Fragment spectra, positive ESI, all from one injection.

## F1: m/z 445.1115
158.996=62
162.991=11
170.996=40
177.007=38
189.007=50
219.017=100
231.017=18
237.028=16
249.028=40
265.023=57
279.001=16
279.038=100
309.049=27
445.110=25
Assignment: Likely metal adduct ion. Eluted at 18 s.

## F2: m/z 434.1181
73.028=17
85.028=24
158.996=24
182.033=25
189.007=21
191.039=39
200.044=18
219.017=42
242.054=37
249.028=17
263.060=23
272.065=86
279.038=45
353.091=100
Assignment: Precursor loses C6H10O5 to 272.065. Small ions: 85.028 C4H5O2+, 73.028 C3H5O2+. Eluted at 20 s.

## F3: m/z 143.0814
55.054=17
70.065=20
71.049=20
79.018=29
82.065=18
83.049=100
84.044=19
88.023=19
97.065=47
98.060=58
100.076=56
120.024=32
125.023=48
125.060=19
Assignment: Ion C6H11N2O2+, likely [M+H]+ of C6H10N2O2; structure open. Eluted at 25 s.
Assigned peaks: 55.054 C4H7+ (C2H4N2O2 lost); 70.065 C4H8N+ (C2H3NO2 lost); 71.049 C4H7O+ (C2H4N2O lost); 79.018 C5H3O+ (CH8N2O lost); 82.065 C5H8N+ (CH3NO2 lost); 83.049 C5H7O+ (CH4N2O lost); 84.044 C4H6NO+ (C2H5NO lost); 98.060 C5H8NO+ (CH3NO lost); 100.076 C5H10NO+ (HNCO lost)

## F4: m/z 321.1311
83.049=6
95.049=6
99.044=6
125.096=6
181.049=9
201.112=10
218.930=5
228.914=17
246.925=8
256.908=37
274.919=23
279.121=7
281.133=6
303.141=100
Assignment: Small ions: 125.096 C8H13O+, 99.044 C5H7O2+, 95.049 C6H7O+, 83.049 C5H7O+. Eluted at 119 s.

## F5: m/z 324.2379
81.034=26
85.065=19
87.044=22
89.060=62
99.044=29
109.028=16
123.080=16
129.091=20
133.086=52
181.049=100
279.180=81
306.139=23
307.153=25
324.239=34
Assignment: Ion formula probably C15H34NO6+. The call may need more than this one scan. Eluted at 189 s.
Assigned peaks: 81.034 C5H5O+; 85.065 C5H9O+; 87.044 C4H7O2+; 89.060 C4H9O2+; 99.044 C5H7O2+; 109.028 C6H5O2+; 123.080 C8H11O+; 129.091 C7H13O2+; 133.086 C6H13O3+; 279.180 C13H27O6+ (C2H7N lost); 324.239 C15H34NO6+ (precursor)

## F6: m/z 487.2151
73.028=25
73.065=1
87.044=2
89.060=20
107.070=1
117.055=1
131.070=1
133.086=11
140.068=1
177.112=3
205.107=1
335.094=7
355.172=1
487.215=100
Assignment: Ion C21H36NaO11+, likely [M+Na]+ of C21H36O11; structure open. Eluted at 197 s.
Assigned peaks: 73.028 C3H5O2+; 87.044 C4H7O2+; 89.060 C4H9O2+; 133.086 C6H13O3+; 177.112 C8H17O4+; 205.107 C9H17O5+; 335.094 C11H20NaO10+; 355.172 C16H28NaO7+; 487.215 C21H36NaO11+ (precursor)

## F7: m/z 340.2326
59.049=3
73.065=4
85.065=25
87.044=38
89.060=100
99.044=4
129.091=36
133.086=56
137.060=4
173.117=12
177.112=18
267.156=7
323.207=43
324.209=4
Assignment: [M+NH4]+ of C15H30O7; best candidate, uncertain: C=CCOCCOCCOCCOCCOCCOCCO. Eluted at 200 s.
Assigned peaks: 73.065 C4H9O+; 85.065 C5H9O+; 87.044 C4H7O2+; 89.060 C4H9O2+; 129.091 C7H13O2+; 133.086 C6H13O3+; 137.060 C8H9O2+; 173.117 C9H17O3+; 177.112 C8H17O4+; 323.207 C15H31O7+ (NH3 lost)
Candidates for C15H30O7 [M+NH4]+, with the chance of each: 54% C=CCOCCOCCOCCOCCOCCOCCO; 4% C=C(C)OCCOCCOCCOCCOCCOCCO; 42% other

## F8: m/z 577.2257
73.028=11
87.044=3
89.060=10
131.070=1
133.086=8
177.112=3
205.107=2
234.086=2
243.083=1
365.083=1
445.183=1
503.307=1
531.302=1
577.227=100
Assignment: Ion C27H38NaO12+, likely [M+Na]+ of C27H38O12; structure open. This scan alone may not settle the call. Eluted at 204 s.
Assigned peaks: 73.028 C3H5O2+; 87.044 C4H7O2+; 89.060 C4H9O2+; 131.070 C6H11O3+; 133.086 C6H13O3+; 177.112 C8H17O4+; 205.107 C9H17O5+; 234.086 C11H15NaO4+•; 243.083 C9H16NaO6+; 445.183 C22H30NaO8+; 577.227 C27H38NaO12+ (precursor)
Candidates for C27H38O12 [M+Na]+, with the chance of each: 34% Ssioriside, COc1cc(CC(CO)C(COC2OCC(O)C(O)C2O)Cc2cc(OC)c(O)c(OC)c2)cc(OC)c1O; 66% other

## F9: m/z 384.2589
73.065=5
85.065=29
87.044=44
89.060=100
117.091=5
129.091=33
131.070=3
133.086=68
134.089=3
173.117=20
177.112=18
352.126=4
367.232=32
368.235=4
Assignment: [M+NH4]+ of C17H34O8; best candidate, uncertain: C=CCOCCOCCOCCOCCOCCOCCOCCO. Eluted at 208 s.
Assigned peaks: 73.065 C4H9O+; 85.065 C5H9O+; 87.044 C4H7O2+; 89.060 C4H9O2+; 117.091 C6H13O2+; 129.091 C7H13O2+; 133.086 C6H13O3+; 173.117 C9H17O3+; 177.112 C8H17O4+; 367.232 C17H35O8+ (NH3 lost)
Candidates for C17H34O8 [M+NH4]+, with the chance of each: 62% C=CCOCCOCCOCCOCCOCCOCCOCCO; 7% C=C(C)OCCOCCOCCOCCOCCOCCOCCO; 31% other

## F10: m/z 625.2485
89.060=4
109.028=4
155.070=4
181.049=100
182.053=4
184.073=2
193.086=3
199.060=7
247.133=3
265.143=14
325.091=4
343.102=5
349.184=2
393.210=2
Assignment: [M+H]+ of C30H40O14; a weak lead is COc1cc(C(=O)OCC2OC(OC3CC4(C)COC(C)(C3)C4(O)C=CC(C)=CC(=O)O)C(O)C(O)C2O)cc(OC)c1O or something close to it. Eluted at 225 s.
Assigned peaks: 181.049 C9H9O4+; 199.060 C9H11O5+; 265.143 C15H21O4+; 343.102 C15H19O9+
Candidates for C30H40O14 [M+H]+, with the chance of each: 63% COc1cc(C(=O)OCC2OC(OC3CC4(C)COC(C)(C3)C4(O)C=CC(C)=CC(=O)O)C(O)C(O)C2O)cc(OC)c1O; 37% other

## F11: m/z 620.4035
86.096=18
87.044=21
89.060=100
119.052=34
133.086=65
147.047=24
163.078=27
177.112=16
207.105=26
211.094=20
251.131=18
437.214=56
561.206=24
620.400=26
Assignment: Ion formula probably C28H62NO11S+. The call may need more than this one scan. Eluted at 247 s.
Assigned peaks: 87.044 C4H7O2+; 89.060 C4H9O2+; 119.052 C5H11OS+; 133.086 C6H13O3+; 147.047 C6H11O2S+; 163.078 C7H15O2S+; 177.112 C8H17O4+; 207.105 C9H19O3S+; 251.131 C11H23O4S+; 620.400 C28H62NO11S+ (precursor)
Candidates for C28H58O11S [M+NH4]+, with the chance of each: 51% CCCCCCCCCCCCCCOCCOCCOCCOCCOCCOCCOCCOS(=O)(=O)O; 49% other

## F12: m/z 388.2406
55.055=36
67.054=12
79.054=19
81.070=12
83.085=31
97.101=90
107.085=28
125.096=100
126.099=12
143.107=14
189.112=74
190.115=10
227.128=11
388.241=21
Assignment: Composition C20H35O7+; not identified further. The selected precursor is its M+1 isotope peak. Eluted at 276 s.

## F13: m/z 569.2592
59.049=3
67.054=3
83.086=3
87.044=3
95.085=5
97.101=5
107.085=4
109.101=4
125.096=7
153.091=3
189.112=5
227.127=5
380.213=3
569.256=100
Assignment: Ion formula probably C28H41O12+. Eluted at 352 s.
Assigned peaks: 59.049 C3H7O+; 67.054 C5H7+; 83.086 C6H11+; 87.044 C4H7O2+; 95.085 C7H11+; 97.101 C7H13+; 107.085 C8H11+; 109.101 C8H13+; 125.096 C8H13O+; 153.091 C9H13O2+; 189.112 C9H17O4+; 227.127 C12H19O4+; 569.256 C28H41O12+ (precursor)

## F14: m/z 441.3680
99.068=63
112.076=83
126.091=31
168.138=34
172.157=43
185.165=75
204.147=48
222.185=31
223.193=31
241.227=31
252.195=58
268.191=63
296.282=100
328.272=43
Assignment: Formula candidates: C25H49N2O4+ (100% of fragment height). Top candidate: [M+H]+ of C25H48N2O4. Assuming C25H49N2O4+: peaks explained: 268.191 C15H26NO3+, 252.195 C15H26NO2+, 241.227 C14H29N2O+, 222.185 C14H24NO+, 185.165 C10H21N2O+, 168.138 C10H18NO+, 126.091 C7H12NO+, 112.076 C6H10NO+. Eluted at 356 s.

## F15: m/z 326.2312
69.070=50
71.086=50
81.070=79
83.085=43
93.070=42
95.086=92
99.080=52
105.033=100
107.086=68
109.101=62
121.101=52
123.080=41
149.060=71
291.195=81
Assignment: Ion formula probably C16H33NNaO4+. Another ion of the same compound would help confirm this. Eluted at 365 s.
Assigned peaks: 69.070 C5H9+; 71.086 C5H11+; 81.070 C6H9+; 83.085 C6H11+; 93.070 C7H9+; 95.086 C7H11+; 99.080 C6H11O+; 105.033 C7H5O+; 107.086 C8H11+; 109.101 C8H13+; 121.101 C9H13+; 123.080 C8H11O+

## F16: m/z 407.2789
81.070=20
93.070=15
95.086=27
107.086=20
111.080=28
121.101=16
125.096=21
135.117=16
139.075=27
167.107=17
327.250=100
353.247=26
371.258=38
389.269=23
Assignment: Ion C24H39O5+, likely [M+H]+ of C24H38O5; structure open. Eluted at 379 s.
Assigned peaks: 81.070 C6H9+; 93.070 C7H9+; 95.086 C7H11+; 107.086 C8H11+; 111.080 C7H11O+; 121.101 C9H13+; 125.096 C8H13O+; 135.117 C10H15+; 139.075 C8H11O2+; 167.107 C10H15O2+; 353.247 C24H33O2+ (3 H2O lost); 371.258 C24H35O3+ (2 H2O lost); 389.269 C24H37O4+ (H2O lost)

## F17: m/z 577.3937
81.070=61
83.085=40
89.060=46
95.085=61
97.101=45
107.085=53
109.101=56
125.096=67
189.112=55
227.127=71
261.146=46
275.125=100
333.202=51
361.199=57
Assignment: Small ions: 125.096 C8H13O+, 109.101 C8H13+, 107.085 C8H11+, 97.101 C7H13+, 95.085 C7H11+, 89.060 C4H9O2+, 83.085 C6H11+, 81.070 C6H9+. Commonly read as 89.060 (polyethylene glycol unit), though other structures fit. Eluted at 394 s.

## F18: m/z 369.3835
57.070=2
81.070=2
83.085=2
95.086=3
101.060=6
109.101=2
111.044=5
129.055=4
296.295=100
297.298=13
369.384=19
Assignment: Ion C23H49N2O+, likely [M]+ of C23H49N2O; structure open. Eluted at 397 s.
Assigned peaks: 296.295 C19H38NO+ (C4H11N lost); 369.384 C23H49N2O+ (precursor)

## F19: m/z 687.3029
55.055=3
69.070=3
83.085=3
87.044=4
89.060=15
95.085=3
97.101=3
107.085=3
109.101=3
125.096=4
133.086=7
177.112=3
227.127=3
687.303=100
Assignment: Small ions: 133.086 C6H13O3+, 125.096 C8H13O+, 109.101 C8H13+, 107.085 C8H11+, 97.101 C7H13+, 95.085 C7H11+, 89.060 C4H9O2+, 87.044 C4H7O2+, 83.085 C6H11+, 69.070 C5H9+, 55.055 C4H7+. Commonly read as 133.086 (polyethylene glycol unit), 89.060 (polyethylene glycol unit), though other structures fit. Eluted at 402 s.

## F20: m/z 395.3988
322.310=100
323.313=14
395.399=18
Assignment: A weak lead: FA 22:1 amide of 1,3-diaminopropane, C25H50N2O, [M+H]+. Eluted at 407 s.
Assigned peaks: 322.310 C21H40NO+ (C4H11N lost); 395.399 C25H51N2O+ (precursor)

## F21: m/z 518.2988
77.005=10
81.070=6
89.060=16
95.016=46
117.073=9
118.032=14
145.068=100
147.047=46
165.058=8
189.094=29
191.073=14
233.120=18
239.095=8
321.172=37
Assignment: Small ions: 89.060 C4H9O2+, 81.070 C6H9+. Commonly read as 89.060 (polyethylene glycol unit), though other structures fit. Formula candidates: C22H48NO10S+ (89% of fragment height). Eluted at 450 s.

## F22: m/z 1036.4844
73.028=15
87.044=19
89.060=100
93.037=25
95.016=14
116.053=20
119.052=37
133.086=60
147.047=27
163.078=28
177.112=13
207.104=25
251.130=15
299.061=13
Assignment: Small ions: 133.086 C6H13O3+, 89.060 C4H9O2+, 87.044 C4H7O2+, 73.028 C3H5O2+. Commonly read as 133.086 (polyethylene glycol unit), 89.060 (polyethylene glycol unit), though other structures fit. Eluted at 527 s.

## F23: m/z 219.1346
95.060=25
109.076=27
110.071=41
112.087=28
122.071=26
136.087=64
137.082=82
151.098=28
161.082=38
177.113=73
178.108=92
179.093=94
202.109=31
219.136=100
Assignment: Composition C10H15N6+; not identified further. Eluted at 679 s.
Assigned peaks: 95.060 C5H7N2+; 109.076 C6H9N2+; 110.071 C5H8N3+; 112.087 C5H10N3+; 122.071 C6H8N3+ (C4H7N3 lost); 136.087 C7H10N3+ (C3H5N3 lost); 137.082 C6H9N4+ (C4H6N2 lost); 151.098 C7H11N4+ (C3H4N2 lost); 161.082 C8H9N4+ (C2H6N2 lost); 178.108 C8H12N5+ (C2H3N lost); 202.109 C10H12N5+ (NH3 lost); 219.136 C10H15N6+ (precursor)

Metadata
Source given for the study: built environment
Instrument: Q Exactive
Run details: material: metal surface swab; method: C18 positive ESI Q Exactive Plus; setting: research building; extract: 50% ethanol; surface location: building_door_handle
Study: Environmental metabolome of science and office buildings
Tags: built environment
MassIVE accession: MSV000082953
